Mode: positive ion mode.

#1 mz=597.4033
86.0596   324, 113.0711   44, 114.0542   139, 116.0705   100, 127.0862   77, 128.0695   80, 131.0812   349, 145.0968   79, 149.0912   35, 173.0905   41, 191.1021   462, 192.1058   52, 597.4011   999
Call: Fragments with one fitting formula: 145.0968 C6H13N2O2+, 131.0812 C5H11N2O2+, 116.0705 C5H10NO2+, 114.0542 C5H8NO2+, 113.0711 C5H9N2O+, 86.0596 C4H8NO+. RT = 15.2 min

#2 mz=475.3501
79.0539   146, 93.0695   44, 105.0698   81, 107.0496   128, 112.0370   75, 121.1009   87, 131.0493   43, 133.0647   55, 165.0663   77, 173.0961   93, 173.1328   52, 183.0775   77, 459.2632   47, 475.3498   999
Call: Likely formula C26H48N2O4 ([M+Na]+, ion C26H48N2NaO4+). RT = 15.7 min.
Peak formulas, by exact mass: 475.3498 C26H48N2NaO4+ (precursor) | 173.1328 C13H17+ | 173.0961 C12H13O+ | 165.0663 C8H9N2O2+ | 133.0647 C9H9O+ | 131.0493 C9H7O+ | 121.1009 C9H13+ | 112.0370 C3H7NNaO2+ | 107.0496 C7H7O+ | 105.0698 C8H9+ | 93.0695 C7H9+ | 79.0539 C6H7+

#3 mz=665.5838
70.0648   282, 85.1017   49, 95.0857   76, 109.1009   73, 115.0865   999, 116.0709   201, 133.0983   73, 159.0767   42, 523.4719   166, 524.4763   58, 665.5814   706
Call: [M+H]+ of C40H76N2O5; a weak lead is CCCCCCCCCC=CCCCCCCCCCC(=O)OC(CCCCCC)CCCCCCC(=O)NC(CCCN)C(=O)O or something close to it. Likely class: Carboxylic acids and derivatives. RT = 16.8 min.
Peak formulas, by exact mass: 665.5814 C40H77N2O5+ (precursor) | 523.4719 C33H63O4+ | 159.0767 C6H11N2O3+ | 116.0709 C5H10NO2+ | 115.0865 C5H11N2O+ | 109.1009 C8H13+ | 95.0857 C7H11+ | 85.1017 C6H13+ | 70.0648 C4H8N+

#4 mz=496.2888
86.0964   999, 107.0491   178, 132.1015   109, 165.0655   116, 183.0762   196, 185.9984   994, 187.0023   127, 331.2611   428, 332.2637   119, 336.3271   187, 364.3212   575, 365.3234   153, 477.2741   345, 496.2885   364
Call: Tentative composition C29H39N2O5+. What was isolated is the M+1 isotope of that ion. RT = 16.8 min

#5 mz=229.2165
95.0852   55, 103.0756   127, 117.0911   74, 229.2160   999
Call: Likely formula C14H28O2 ([M+H]+, ion C14H29O2+). RT = 16.9 min.
Peak formulas, by exact mass: 229.2160 C14H29O2+ (precursor) | 117.0911 C6H13O2+ | 103.0756 C5H11O2+ | 95.0852 C7H11+
Possible structures for C14H28O2 [M+H]+ (probability): Ethyl dodecanoate, CCCCCCCCCCCC(=O)OCC (0.33) | Dodecyl acetate, CCCCCCCCCCCCOC(C)=O (0.16) | Methyl tridecanoate, CCCCCCCCCCCCC(=O)OC (0.07) | something else (0.44)

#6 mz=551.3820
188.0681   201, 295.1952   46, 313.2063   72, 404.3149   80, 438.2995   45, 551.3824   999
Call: Tentative composition C32H52N2NaO4+. RT = 16.9 min.
Peak formulas, by exact mass: 551.3824 C32H52N2NaO4+ (precursor) | 188.0681 C9H11NNaO2+

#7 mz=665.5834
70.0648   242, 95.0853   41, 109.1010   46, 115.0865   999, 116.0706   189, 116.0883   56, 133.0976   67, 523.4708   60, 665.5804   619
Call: Likely formula C40H76N2O5 ([M+H]+, ion C40H77N2O5+). Likely class: Carboxylic acids and derivatives. RT = 17.6 min.
Peak formulas, by exact mass: 665.5804 C40H77N2O5+ (precursor) | 523.4708 C33H63O4+ | 133.0976 C5H13N2O2+ | 116.0706 C5H10NO2+ | 115.0865 C5H11N2O+ | 109.1010 C8H13+ | 95.0853 C7H11+ | 70.0648 C4H8N+
Possible structures for C40H76N2O5 [M+H]+ (probability): CCCCCCCCC=CC(CCCCCCC(=O)NC(CCCN)C(=O)O)OC(=O)CCCCCCCCCCCCCCCC (0.16) | CCCCCCCCCCCCCC(CC(=O)NC(CCCN)C(=O)O)OC(=O)CCCCCCCCCC1CC1CCCCCC (0.09) | CCCCCCCCC=CCCCC(CCCCCCCC(=O)NC(CCCN)C(=O)O)OC(=O)CCCCCCCCCCCC (0.03) | something else (0.72)

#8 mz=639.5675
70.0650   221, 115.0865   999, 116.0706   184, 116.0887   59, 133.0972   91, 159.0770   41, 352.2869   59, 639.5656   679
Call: Likely formula C38H74N2O5 ([M+H]+, ion C38H75N2O5+). Likely class: Carboxylic acids and derivatives. RT = 17.9 min.
Peak formulas, by exact mass: 639.5656 C38H75N2O5+ (precursor) | 159.0770 C6H11N2O3+ | 133.0972 C5H13N2O2+ | 116.0706 C5H10NO2+ | 115.0865 C5H11N2O+ | 70.0650 C4H8N+
Possible structures for C38H74N2O5 [M+H]+ (probability): CCCCCCCCCCCCCCCCC(=O)OC(CCCCCCCCCCCCC)CC(=O)NC(CCCN)C(=O)O (in silico) (0.08) | CCCCCCCCCCCCCCCCC(=O)OC(CCCCCCCC)CCCCCCC(=O)NC(CCCN)C(=O)O (0.03) | CC(C)CCCCCCCCCCCCCC(=O)OC(CCCCCCCCCCC(C)C)CC(=O)NC(CCCN)C(=O)O (in silico) (0.03) | something else (0.86)

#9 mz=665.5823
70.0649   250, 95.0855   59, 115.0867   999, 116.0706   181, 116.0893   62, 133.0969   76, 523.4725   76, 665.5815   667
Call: [M+H]+ of C40H76N2O5; a weak lead is CCCCCCCCCC=CCCCCCCCCCC(=O)OC(CCCCCC)CCCCCCC(=O)NC(CCCN)C(=O)O or something close to it. Likely class: Carboxylic acids and derivatives. RT = 18.0 min.
Peak formulas, by exact mass: 665.5815 C40H77N2O5+ (precursor) | 523.4725 C33H63O4+ | 133.0969 C5H13N2O2+ | 116.0706 C5H10NO2+ | 115.0867 C5H11N2O+ | 95.0855 C7H11+ | 70.0649 C4H8N+

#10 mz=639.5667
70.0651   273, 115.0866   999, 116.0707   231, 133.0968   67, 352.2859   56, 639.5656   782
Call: Likely formula C38H74N2O5 ([M+H]+, ion C38H75N2O5+). Likely class: Carboxylic acids and derivatives. RT = 18.7 min.
Peak formulas, by exact mass: 639.5656 C38H75N2O5+ (precursor) | 352.2859 C21H38NO3+ | 133.0968 C5H13N2O2+ | 116.0707 C5H10NO2+ | 115.0866 C5H11N2O+ | 70.0651 C4H8N+
Possible structures for C38H74N2O5 [M+H]+ (probability): CCCCCCCCCCCCCCCCC(=O)OC(CCCCCCCCCCCCC)CC(=O)NC(CCCN)C(=O)O (in silico) (0.08) | CCCCCCCCCCCCCCCCC(=O)OC(CCCCCCCC)CCCCCCC(=O)NC(CCCN)C(=O)O (0.03) | CC(C)CCCCCCCCCCCCCC(=O)OC(CCCCCCCCCCC(C)C)CC(=O)NC(CCCN)C(=O)O (in silico) (0.03) | something else (0.86)

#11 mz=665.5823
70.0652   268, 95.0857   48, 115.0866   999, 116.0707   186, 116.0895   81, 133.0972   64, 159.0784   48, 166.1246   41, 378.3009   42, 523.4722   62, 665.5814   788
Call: [M+H]+ of C40H76N2O5; a weak lead is CCCCCCCCCC=CCCCCCCCCCC(=O)OC(CCCCCC)CCCCCCC(=O)NC(CCCN)C(=O)O or something close to it. Likely class: Carboxylic acids and derivatives. RT = 19.4 min.
Peak formulas, by exact mass: 665.5814 C40H77N2O5+ (precursor) | 523.4722 C33H63O4+ | 378.3009 C23H40NO3+ | 133.0972 C5H13N2O2+ | 116.0707 C5H10NO2+ | 115.0866 C5H11N2O+ | 95.0857 C7H11+ | 70.0652 C4H8N+

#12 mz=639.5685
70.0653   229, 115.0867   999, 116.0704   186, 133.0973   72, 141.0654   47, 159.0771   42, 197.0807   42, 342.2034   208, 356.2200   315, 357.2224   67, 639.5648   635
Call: Likely formula C38H74N2O5 ([M+H]+, ion C38H75N2O5+). Likely class: Carboxylic acids and derivatives. RT = 19.4 min.
Peak formulas, by exact mass: 639.5648 C38H75N2O5+ (precursor) | 197.0807 C10H13O4+ | 159.0771 C6H11N2O3+ | 141.0654 C6H9N2O2+ | 133.0973 C5H13N2O2+ | 116.0704 C5H10NO2+ | 115.0867 C5H11N2O+ | 70.0653 C4H8N+
Possible structures for C38H74N2O5 [M+H]+ (probability): CCCCCCCCCCCCCCCC(=O)OC(CCCCCCCCCCCCCC)CC(=O)NC(CCCN)C(=O)O (0.14) | CCCCCCCCCCCCCC(=O)OC(CCCCCCCCCC)CCCCCCCC(=O)NC(CCCN)C(=O)O (0.06) | CCCCCCCCCCCCCCC(=O)OC(CCCCCCCCC)CCCCCCCC(=O)NC(CCCN)C(=O)O (0.05) | 5-amino-2-(9-tridecanoyloxyicosanoylamino)pentanoic acid, CCCCCCCCCCCCC(=O)OC(CCCCCCCCCCC)CCCCCCCC(=O)NC(CCCN)C(=O)O (0.04) | something else (0.71)

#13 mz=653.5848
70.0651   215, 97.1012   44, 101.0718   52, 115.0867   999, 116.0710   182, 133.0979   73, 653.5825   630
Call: Likely formula C39H76N2O5 ([M+H]+, ion C39H77N2O5+). Likely class: Carboxylic acids and derivatives. RT = 20.0 min.
Peak formulas, by exact mass: 653.5825 C39H77N2O5+ (precursor) | 133.0979 C5H13N2O2+ | 116.0710 C5H10NO2+ | 115.0867 C5H11N2O+ | 101.0718 C4H9N2O+ | 97.1012 C7H13+ | 70.0651 C4H8N+
Possible structures for C39H76N2O5 [M+H]+ (probability): CCCCCCCCCCCCCCCCC(=O)OC(CCCCCCCCCCCCCC)CC(=O)NC(CCCN)C(=O)O (0.15) | CC(C)CCCCCCCCCCCCCC(=O)OC(CCCCCCCCCCCC(C)C)CC(=O)NC(CCCN)C(=O)O (in silico) (0.06) | CCCCCCCCCCCCCCCCC(=O)OC(CCCCCCCC)CCCCCCCC(=O)NC(CCCN)C(=O)O (0.03) | something else (0.76)

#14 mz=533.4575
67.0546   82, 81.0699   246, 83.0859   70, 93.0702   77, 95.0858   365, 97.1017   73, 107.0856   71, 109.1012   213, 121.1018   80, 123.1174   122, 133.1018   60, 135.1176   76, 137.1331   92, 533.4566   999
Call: Tentative composition C34H61O4+. RT = 20.5 min.
Peak formulas, by exact mass: 533.4566 C34H61O4+ (precursor) | 137.1331 C10H17+ | 135.1176 C10H15+ | 133.1018 C10H13+ | 123.1174 C9H15+ | 121.1018 C9H13+ | 109.1012 C8H13+ | 107.0856 C8H11+ | 97.1017 C7H13+ | 95.0858 C7H11+ | 93.0702 C7H9+ | 83.0859 C6H11+ | 81.0699 C6H9+ | 67.0546 C5H7+

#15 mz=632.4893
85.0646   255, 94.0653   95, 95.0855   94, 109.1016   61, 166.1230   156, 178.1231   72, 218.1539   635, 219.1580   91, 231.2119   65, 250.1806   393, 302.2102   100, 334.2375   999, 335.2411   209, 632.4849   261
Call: Formula candidates: C38H66NO6+, score 0.76. The first would be C38H62O6 as [M+NH4]+. If C38H66NO6+: peaks explained: 334.2375 C20H32NO3+, 302.2102 C19H28NO2+, 250.1806 C15H24NO2+, 218.1539 C14H20NO+, 178.1231 C11H16NO+, 166.1230 C10H16NO+, 109.1016 C8H13+, 95.0855 C7H11+, 85.0646 C5H9O+. RT = 20.7 min

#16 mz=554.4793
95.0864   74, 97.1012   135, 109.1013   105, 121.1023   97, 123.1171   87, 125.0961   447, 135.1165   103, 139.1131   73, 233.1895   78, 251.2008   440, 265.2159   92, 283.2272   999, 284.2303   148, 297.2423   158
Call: Tentative composition C33H64NO5+. RT = 21.0 min.
Peak formulas, by exact mass: 297.2423 C18H33O3+ | 283.2272 C17H31O3+ | 265.2159 C17H29O2+ | 251.2008 C16H27O2+ | 233.1895 C16H25O+ | 135.1165 C10H15+ | 125.0961 C8H13O+ | 123.1171 C9H15+ | 109.1013 C8H13+ | 97.1012 C7H13+ | 95.0864 C7H11+

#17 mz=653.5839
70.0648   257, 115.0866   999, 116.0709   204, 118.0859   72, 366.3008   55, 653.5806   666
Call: Likely formula C39H76N2O5 ([M+H]+, ion C39H77N2O5+). Likely class: Carboxylic acids and derivatives. RT = 21.1 min.
Peak formulas, by exact mass: 653.5806 C39H77N2O5+ (precursor) | 366.3008 C22H40NO3+ | 118.0859 C5H12NO2+ | 116.0709 C5H10NO2+ | 115.0866 C5H11N2O+ | 70.0648 C4H8N+
Possible structures for C39H76N2O5 [M+H]+ (probability): CCCCCCCCCCCCCCCCC(=O)OC(CCCCCCCCCCCCCC)CC(=O)NC(CCCN)C(=O)O (0.15) | CC(C)CCCCCCCCCCCCCC(=O)OC(CCCCCCCCCCCC(C)C)CC(=O)NC(CCCN)C(=O)O (in silico) (0.06) | CCCCCCCCCCCCCCCCC(=O)OC(CCCCCCCC)CCCCCCCC(=O)NC(CCCN)C(=O)O (0.03) | something else (0.76)

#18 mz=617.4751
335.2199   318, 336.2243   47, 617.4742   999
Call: Likely formula C36H66O6 ([M+Na]+, ion C36H66NaO6+). RT = 21.1 min

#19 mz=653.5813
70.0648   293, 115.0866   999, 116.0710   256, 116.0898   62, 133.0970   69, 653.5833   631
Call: Likely formula C39H76N2O5 ([M+H]+, ion C39H77N2O5+). Likely class: Carboxylic acids and derivatives. RT = 21.7 min.
Peak formulas, by exact mass: 653.5833 C39H77N2O5+ (precursor) | 133.0970 C5H13N2O2+ | 116.0710 C5H10NO2+ | 115.0866 C5H11N2O+ | 70.0648 C4H8N+
Possible structures for C39H76N2O5 [M+H]+ (probability): CCCCCCCCCCCCCCCCC(=O)OC(CCCCCCCCCCCCCC)CC(=O)NC(CCCN)C(=O)O (0.15) | CC(C)CCCCCCCCCCCCCC(=O)OC(CCCCCCCCCCCC(C)C)CC(=O)NC(CCCN)C(=O)O (in silico) (0.06) | CCCCCCCCCCCCCCCCC(=O)OC(CCCCCCCC)CCCCCCCC(=O)NC(CCCN)C(=O)O (0.03) | something else (0.76)

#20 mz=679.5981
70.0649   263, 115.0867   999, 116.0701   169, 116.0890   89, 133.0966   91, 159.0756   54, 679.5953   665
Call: Likely formula C41H78N2O5 ([M+H]+, ion C41H79N2O5+). Likely class: Carboxylic acids and derivatives. RT = 22.1 min.
Peak formulas, by exact mass: 679.5953 C41H79N2O5+ (precursor) | 159.0756 C6H11N2O3+ | 133.0966 C5H13N2O2+ | 116.0701 C5H10NO2+ | 115.0867 C5H11N2O+ | 70.0649 C4H8N+
Possible structures for C41H78N2O5 [M+H]+ (probability): CCCCCCCCC=CC(CCCCCCCCC(=O)NC(CCCN)C(=O)O)OC(=O)CCCCCCCCCCCCCCC (0.30) | CCCCCCCCC=CCCCCCCCC(CC(=O)NC(CCCN)C(=O)O)OC(=O)CCCCCCCCCCCCCCC (in silico) (0.06) | something else (0.64)

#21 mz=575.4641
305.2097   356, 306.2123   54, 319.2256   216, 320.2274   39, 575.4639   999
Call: Likely formula C34H64O5 ([M+Na]+, ion C34H64NaO5+). RT = 22.5 min

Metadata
Organism: Pseudoalteromonas
MS platform: impact II
Study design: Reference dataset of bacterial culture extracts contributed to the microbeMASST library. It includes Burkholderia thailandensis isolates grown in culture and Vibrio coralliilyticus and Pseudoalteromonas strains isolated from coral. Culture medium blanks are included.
Material: bacterial culture from coral isolate
Extract: fresh (wet) material
Keywords: microbeMAAST, Burkholderia, Virbrio
Accession: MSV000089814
